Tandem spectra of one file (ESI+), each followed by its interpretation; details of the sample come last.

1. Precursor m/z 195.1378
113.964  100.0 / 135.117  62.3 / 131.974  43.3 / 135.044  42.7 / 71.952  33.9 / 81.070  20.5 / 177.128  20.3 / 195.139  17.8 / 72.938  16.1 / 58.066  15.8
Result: Composition C12H19O2+; not identified further. This scan alone may not settle the call. RT 5.1 min.

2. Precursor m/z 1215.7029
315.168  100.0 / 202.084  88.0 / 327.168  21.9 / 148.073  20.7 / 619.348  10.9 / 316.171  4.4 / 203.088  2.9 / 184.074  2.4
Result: Tentative composition C66H96N8NaO12+. Class: Tetrapyrroles and derivatives. Estimated probability 0.88. RT 5.2 min.
Ranked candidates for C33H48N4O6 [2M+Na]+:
  Stercobilinogen, CCC1C(=O)NC(Cc2[nH]c(Cc3[nH]c(CC4NC(=O)C(C)C4CC)c(C)c3CCC(=O)O)c(CCC(=O)O)c2C)C1C, p=0.30
  something else, p=0.70
Assigned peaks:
  148.073 = C7H11NNaO+

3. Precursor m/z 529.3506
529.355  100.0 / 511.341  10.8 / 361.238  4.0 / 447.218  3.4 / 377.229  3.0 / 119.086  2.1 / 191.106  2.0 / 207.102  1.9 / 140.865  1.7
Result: Losses from the precursor: H2O to 511.341. By mass alone: 119.086 C9H11+. Formula: undetermined. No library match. RT 5.2 min.

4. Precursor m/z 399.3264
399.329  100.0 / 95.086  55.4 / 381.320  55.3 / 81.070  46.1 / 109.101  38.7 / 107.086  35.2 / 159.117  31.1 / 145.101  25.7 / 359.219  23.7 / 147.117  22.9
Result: By mass alone: 159.117 C12H15+, 147.117 C11H15+, 145.101 C11H13+, 109.101 C8H13+, 107.086 C8H11+, 95.086 C7H11+, 81.070 C6H9+. Formula: undetermined. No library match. RT 5.2 min.

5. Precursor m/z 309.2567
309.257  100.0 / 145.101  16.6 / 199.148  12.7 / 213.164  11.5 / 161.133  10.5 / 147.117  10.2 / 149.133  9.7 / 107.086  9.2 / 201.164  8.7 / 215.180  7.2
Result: Tentative composition C23H33+. This scan alone may not settle the call. Estimated probability 0.75. RT 5.2 min.
Assigned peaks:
  309.257 = C23H33+ (precursor)
  215.180 = C16H23+ loss of C7H10
  213.164 = C16H21+ loss of C7H12
  201.164 = C15H21+ loss of C8H12
  199.148 = C15H19+ loss of C8H14
  161.133 = C12H17+ loss of C11H16
  149.133 = C11H17+ loss of C12H16
  147.117 = C11H15+ loss of C12H18
  145.101 = C11H13+ loss of C12H20
  107.086 = C8H11+

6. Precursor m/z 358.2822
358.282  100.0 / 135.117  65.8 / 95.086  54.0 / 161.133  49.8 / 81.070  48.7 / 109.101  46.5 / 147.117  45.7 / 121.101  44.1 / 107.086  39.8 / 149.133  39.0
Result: By mass alone: 161.133 C12H17+, 149.133 C11H17+, 147.117 C11H15+, 135.117 C10H15+, 121.101 C9H13+, 109.101 C8H13+, 107.086 C8H11+, 95.086 C7H11+, 81.070 C6H9+. Formula: undetermined. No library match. RT 5.2 min.

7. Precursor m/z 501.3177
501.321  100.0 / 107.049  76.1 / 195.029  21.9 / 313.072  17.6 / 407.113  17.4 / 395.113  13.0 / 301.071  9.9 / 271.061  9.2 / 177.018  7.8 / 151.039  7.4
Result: Tentative composition C28H46NaO6+. This scan alone may not settle the call. Estimated probability 0.75. RT 5.2 min.
Ranked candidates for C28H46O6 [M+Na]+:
  CC(C)C(C)CC(O)C(C)(O)C1CCC2(O)C3=CC(=O)C4CC(O)C(O)CC4(C)C3CCC12C, p=0.14
  something else, p=0.86
Assigned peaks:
  501.321 = C28H46NaO6+ (precursor)
  195.029 = C9H7O5+
  177.018 = C9H5O4+
  151.039 = C8H7O3+
  107.049 = C7H7O+

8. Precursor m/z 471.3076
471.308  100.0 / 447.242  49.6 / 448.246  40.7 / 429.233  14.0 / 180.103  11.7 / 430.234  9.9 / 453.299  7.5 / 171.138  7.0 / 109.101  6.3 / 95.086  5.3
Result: C27H44NaO5+; most likely C27H44O5 as [M+Na]+. No structure assigned. RT 5.2 min.

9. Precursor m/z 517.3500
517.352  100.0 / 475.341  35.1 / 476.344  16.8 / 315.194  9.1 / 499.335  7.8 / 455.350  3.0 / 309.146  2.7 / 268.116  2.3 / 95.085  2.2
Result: Tentative composition C29H50NaO6+. Estimated probability 0.53. RT 5.3 min.
Assigned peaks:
  517.352 = C29H50NaO6+ (precursor)
  475.341 = C27H48NaO5+ loss of C2H2O
  455.350 = C28H48NaO3+ loss of CH2O3
  315.194 = C18H28NaO3+
  95.085 = C7H11+

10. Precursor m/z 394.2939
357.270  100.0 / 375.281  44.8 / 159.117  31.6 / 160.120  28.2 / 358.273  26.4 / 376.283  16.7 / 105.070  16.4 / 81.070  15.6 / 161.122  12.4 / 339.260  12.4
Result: By mass alone: 159.117 C12H15+, 105.070 C8H9+, 81.070 C6H9+. Formula: undetermined. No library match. RT 5.3 min.

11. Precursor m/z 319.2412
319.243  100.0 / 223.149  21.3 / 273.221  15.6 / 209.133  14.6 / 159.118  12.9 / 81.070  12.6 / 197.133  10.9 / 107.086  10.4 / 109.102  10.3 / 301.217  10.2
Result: Tentative composition C24H31+. This scan alone may not settle the call. Estimated probability 0.83. RT 5.3 min.
Assigned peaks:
  319.243 = C24H31+ (precursor)
  223.149 = C17H19+ loss of C7H12
  209.133 = C16H17+ loss of C8H14
  197.133 = C15H17+ loss of C9H14
  159.118 = C12H15+ loss of C12H16
  109.102 = C8H13+
  107.086 = C8H11+
  81.070 = C6H9+

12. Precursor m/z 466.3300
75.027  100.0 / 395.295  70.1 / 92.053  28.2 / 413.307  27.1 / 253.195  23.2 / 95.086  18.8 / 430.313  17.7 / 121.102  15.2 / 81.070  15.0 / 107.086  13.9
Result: By mass alone: 121.102 C9H13+, 107.086 C8H11+, 95.086 C7H11+, 81.070 C6H9+. Formula: undetermined. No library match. RT 5.3 min.

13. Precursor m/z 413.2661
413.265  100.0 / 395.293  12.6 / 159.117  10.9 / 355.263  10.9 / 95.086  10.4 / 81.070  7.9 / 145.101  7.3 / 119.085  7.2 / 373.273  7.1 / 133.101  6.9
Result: Composition C24H38NaO4+; not identified further. Estimated probability 1.00. RT 5.3 min.
Assigned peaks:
  413.265 = C24H38NaO4+ (precursor)
  159.117 = C12H15+
  145.101 = C11H13+
  133.101 = C10H13+
  119.085 = C9H11+
  95.086 = C7H11+
  81.070 = C6H9+

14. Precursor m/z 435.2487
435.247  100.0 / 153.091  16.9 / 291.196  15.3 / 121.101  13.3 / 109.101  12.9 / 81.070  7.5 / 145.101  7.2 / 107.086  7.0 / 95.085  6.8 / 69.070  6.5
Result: By mass alone: 145.101 C11H13+, 121.101 C9H13+, 109.101 C8H13+, 107.086 C8H11+, 95.085 C7H11+, 81.070 C6H9+, 69.070 C5H9+. Formula candidates: C21H40O7P+ 0.11. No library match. RT 5.3 min.

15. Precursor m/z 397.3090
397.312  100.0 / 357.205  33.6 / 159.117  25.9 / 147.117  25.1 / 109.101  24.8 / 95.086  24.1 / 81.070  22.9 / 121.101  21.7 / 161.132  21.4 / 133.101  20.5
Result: Composition C27H41O2+; not identified further. Class: Steroids and steroid derivatives. Estimated probability 0.99. RT 5.3 min.
Assigned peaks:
  397.312 = C27H41O2+ (precursor)
  161.132 = C12H17+
  159.117 = C12H15+
  147.117 = C11H15+
  133.101 = C10H13+
  121.101 = C9H13+
  109.101 = C8H13+
  95.086 = C7H11+
  81.070 = C6H9+

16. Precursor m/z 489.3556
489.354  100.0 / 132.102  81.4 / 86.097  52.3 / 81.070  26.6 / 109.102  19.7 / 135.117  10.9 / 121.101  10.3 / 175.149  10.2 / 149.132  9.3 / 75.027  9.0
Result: By mass alone: 149.132 C11H17+, 135.117 C10H15+, 132.102 C6H14NO2+, 121.101 C9H13+, 109.102 C8H13+, 86.097 C5H12N+, 81.070 C6H9+. Possible markers: 86.097 (leucine or isoleucine immonium). Formula: undetermined. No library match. RT 5.3 min.

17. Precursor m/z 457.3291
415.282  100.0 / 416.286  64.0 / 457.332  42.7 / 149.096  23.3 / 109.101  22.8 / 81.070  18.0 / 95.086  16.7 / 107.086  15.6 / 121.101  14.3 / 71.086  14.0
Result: Tentative composition C29H45O4+. This scan alone may not settle the call. Estimated probability 0.77. RT 5.3 min.
Ranked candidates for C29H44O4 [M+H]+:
  CC(C)=CCCC1=C2C(CC3(C)C2CC(O)C2C4(C)CCC(O)C(C)C4CCC23C)OC1=O, p=0.22
  CC1(C)CC2C3=CCC4C5(C)CCC(O)C(C)(C=O)C5CCC4(C)C3(C)CC(=O)C2CC1O, p=0.03
  something else, p=0.75
Assigned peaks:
  457.332 = C29H45O4+ (precursor)
  149.096 = C10H13O+
  121.101 = C9H13+
  109.101 = C8H13+
  107.086 = C8H11+
  95.086 = C7H11+
  81.070 = C6H9+
  71.086 = C5H11+

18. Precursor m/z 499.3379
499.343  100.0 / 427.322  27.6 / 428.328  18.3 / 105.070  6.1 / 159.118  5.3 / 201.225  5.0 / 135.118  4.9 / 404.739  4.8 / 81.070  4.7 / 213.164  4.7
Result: By mass alone: 159.118 C12H15+, 105.070 C8H9+, 81.070 C6H9+. Formula candidates: C29H48NaO5+ 0.08. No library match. RT 5.4 min.

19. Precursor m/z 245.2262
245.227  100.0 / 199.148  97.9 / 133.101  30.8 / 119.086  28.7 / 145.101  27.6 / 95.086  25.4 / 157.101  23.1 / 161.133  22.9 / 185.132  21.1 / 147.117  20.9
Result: Composition C18H29+; not identified further. Estimated probability 1.00. RT 5.4 min.
Ranked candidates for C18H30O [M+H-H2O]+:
  octadeca-7,9,12,15-tetraen-6-ol, CCC=CCC=CCC=CC=CC(O)CCCCC, p=0.30
  octadeca-6,10,12,15-tetraen-9-ol, CCC=CCC=CC=CC(O)CC=CCCCCC, p=0.19
  octadeca-4,6,9,12-tetraen-3-ol, CCCCCC=CCC=CCC=CC=CC(O)CC, p=0.08
  octadeca-3,5,9,12-tetraen-7-ol, CCC=CC=CC(O)CC=CCC=CCCCCC, p=0.04
  something else, p=0.39
Assigned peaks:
  245.227 = C18H29+ (precursor)
  161.133 = C12H17+ loss of C6H12
  147.117 = C11H15+ loss of C7H14
  145.101 = C11H13+ loss of C7H16
  133.101 = C10H13+ loss of C8H16
  119.086 = C9H11+ loss of C9H18
  95.086 = C7H11+ loss of C11H18

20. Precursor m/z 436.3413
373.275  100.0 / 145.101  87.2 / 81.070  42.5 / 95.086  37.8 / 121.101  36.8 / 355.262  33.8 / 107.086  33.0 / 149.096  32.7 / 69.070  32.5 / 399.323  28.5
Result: C26H46NO4+; most likely C26H42O4 as [M+NH4]+. No structure assigned. Estimated probability 0.77. RT 5.4 min.
Ranked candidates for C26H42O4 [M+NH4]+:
  CCOC(=O)CCC(C)C1CCC2C3CCC4CC(O)CCC4(C)C3CC(=O)C12C (in silico), p=0.15
  Maxacalcitol, C=C1C(=CC=C2CCCC3(C)C2CCC3C(C)OCCC(C)(C)O)CC(O)CC1O, p=0.10
  CCC1C(=O)C2C3CCC(C(C)CCC(=O)O)C3(C)CCC2C2(C)CCC(O)CC12, p=0.05
  something else, p=0.70
Assigned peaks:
  373.275 = C24H37O3+ loss of C2H9NO
  355.262 = C24H35O2+ loss of C2H11NO2
  149.096 = C10H13O+
  145.101 = C11H13+
  121.101 = C9H13+
  107.086 = C8H11+
  95.086 = C7H11+
  81.070 = C6H9+
  69.070 = C5H9+

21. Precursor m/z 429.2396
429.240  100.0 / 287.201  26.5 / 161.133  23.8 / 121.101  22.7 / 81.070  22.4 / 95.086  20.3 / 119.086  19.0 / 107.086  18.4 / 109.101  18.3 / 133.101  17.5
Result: By mass alone: 161.133 C12H17+, 133.101 C10H13+, 121.101 C9H13+, 119.086 C9H11+, 109.101 C8H13+, 107.086 C8H11+, 95.086 C7H11+, 81.070 C6H9+. Formula candidates: C22H38O6P+ 0.48; C24H33N2O5+ 0.12. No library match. RT 5.4 min.

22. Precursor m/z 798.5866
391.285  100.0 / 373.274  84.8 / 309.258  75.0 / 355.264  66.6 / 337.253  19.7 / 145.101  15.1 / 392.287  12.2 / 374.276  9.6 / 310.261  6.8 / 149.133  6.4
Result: Likely 12-Ketolithocholic acid, CC(CCC(=O)O)C1CCC2C3CCC4CC(O)CCC4(C)C3CC(=O)C12C or a close isomer (C24H38O4, [2M+NH4]+). This ion alone may not settle the call. Estimated probability 0.76. RT 5.4 min.
Assigned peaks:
  391.285 = C24H39O4+
  373.274 = C24H37O3+
  355.264 = C24H35O2+
  337.253 = C24H33O+
  309.258 = C23H33+
  149.133 = C11H17+
  145.101 = C11H13+

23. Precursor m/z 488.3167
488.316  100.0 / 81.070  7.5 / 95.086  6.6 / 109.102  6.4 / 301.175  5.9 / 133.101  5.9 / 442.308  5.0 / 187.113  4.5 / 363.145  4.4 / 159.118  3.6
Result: [M+Na]+ of C27H47NO3S; a weak lead is CSCCNC(=O)CCC(C)C1CCC2C3CCC4CC(O)CCC4(C)C3CC(O)C12C or something close to it. Class: Steroids and steroid derivatives. This ion alone may not settle the call. Estimated probability 0.52. RT 5.5 min.
Assigned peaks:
  488.316 = C27H47NNaO3S+ (precursor)
  187.113 = C13H15O+
  159.118 = C12H15+
  133.101 = C10H13+
  109.102 = C8H13+
  95.086 = C7H11+
  81.070 = C6H9+

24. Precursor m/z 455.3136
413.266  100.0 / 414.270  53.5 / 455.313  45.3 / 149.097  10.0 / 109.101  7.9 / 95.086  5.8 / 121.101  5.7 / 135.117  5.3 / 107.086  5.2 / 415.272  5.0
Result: Tentative composition C27H44NaO4+. This scan alone may not settle the call. Estimated probability 0.67. RT 5.5 min.
Ranked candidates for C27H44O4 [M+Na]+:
  Calcitetrol, C=C1C(=CC=C2CCCC3(C)C2CCC3C(C)CCC(O)C(C)(C)O)CC(O)CC1O, p=0.20
  something else, p=0.80
Assigned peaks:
  455.313 = C27H44NaO4+ (precursor)
  413.266 = C24H38NaO4+ loss of C3H6
  149.097 = C10H13O+
  135.117 = C10H15+
  121.101 = C9H13+
  109.101 = C8H13+
  107.086 = C8H11+
  95.086 = C7H11+

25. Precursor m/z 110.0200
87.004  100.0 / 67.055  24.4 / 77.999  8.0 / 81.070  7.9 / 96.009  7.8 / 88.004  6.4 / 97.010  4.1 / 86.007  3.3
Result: Formula: undetermined. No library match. RT 5.5 min.

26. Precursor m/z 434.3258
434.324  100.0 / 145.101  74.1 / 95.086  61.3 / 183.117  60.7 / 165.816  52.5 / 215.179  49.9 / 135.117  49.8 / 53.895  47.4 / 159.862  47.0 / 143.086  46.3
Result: Tentative composition C26H44NO4+. Estimated probability 0.80. RT 5.5 min.
Ranked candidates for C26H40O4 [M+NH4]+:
  C=C1C(=CC=C2CCCC3(C)C2CCC3C(C)CCC(O)C2CO2)CC(O)CC1O, p=0.17
  C=C1C(=CC=C2CCCC3(C)C(C(C)OCC(O)C(C)C)=CCC23)CC(O)CC1O, p=0.04
  C=C1C(=CC=C2CCCC3(C)C(C(C)OCCC(C)(C)O)=CCC23)CC(O)CC1O, p=0.04
  something else, p=0.75
Assigned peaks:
  434.324 = C26H44NO4+ (precursor)
  215.179 = C16H23+
  183.117 = C14H15+
  145.101 = C11H13+
  143.086 = C11H11+
  135.117 = C10H15+
  95.086 = C7H11+

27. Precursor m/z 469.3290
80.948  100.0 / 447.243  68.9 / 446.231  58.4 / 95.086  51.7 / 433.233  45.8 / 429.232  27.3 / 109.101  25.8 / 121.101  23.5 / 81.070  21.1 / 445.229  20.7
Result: Tentative composition C30H45O4+. This scan alone may not settle the call. RT 5.5 min.

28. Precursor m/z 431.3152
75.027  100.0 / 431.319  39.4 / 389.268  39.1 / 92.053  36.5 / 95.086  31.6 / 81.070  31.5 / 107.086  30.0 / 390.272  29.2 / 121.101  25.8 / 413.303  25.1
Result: Tentative composition C27H43O4+. Estimated probability 0.78. RT 5.6 min.
Ranked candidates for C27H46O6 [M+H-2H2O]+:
  CC(CCC(=O)OCC(O)CO)C1CCC2C3C(O)CC4CC(O)CCC4(C)C3CCC12C (in silico), p=0.06
  CC(CCC(=O)OCC(O)CO)C1CCC2C3CC(O)C4CC(O)CCC4(C)C3CCC12C (in silico), p=0.04
  something else, p=0.90
Assigned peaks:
  431.319 = C27H43O4+ (precursor)
  389.268 = C24H37O4+ loss of C3H6
  121.101 = C9H13+
  107.086 = C8H11+
  95.086 = C7H11+
  81.070 = C6H9+

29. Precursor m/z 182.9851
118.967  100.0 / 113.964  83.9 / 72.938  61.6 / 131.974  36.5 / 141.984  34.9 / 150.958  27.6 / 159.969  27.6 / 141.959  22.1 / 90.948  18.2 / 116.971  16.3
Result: Likely inorganic or metal-containing ion. Estimated probability 0.80. RT 5.6 min.

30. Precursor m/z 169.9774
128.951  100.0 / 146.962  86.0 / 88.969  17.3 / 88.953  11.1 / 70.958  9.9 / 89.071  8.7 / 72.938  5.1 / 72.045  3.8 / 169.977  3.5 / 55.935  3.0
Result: Likely inorganic or metal-containing ion. Estimated probability 0.80. RT 5.6 min.

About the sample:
Source: Rattus norvegicus
Instrument: Q Exactive
Study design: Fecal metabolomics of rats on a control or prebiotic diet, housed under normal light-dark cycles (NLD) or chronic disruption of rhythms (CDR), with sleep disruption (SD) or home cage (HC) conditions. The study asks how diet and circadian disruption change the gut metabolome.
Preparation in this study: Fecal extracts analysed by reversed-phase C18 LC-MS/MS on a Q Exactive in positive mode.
Treatment: prebiotic diet
Setting: normal light-dark cycle
Material: feces
Title: ONR Primary - Rat - fecal
Keywords: ONR, Stool, metabolomics, sleep, GNPS
Repository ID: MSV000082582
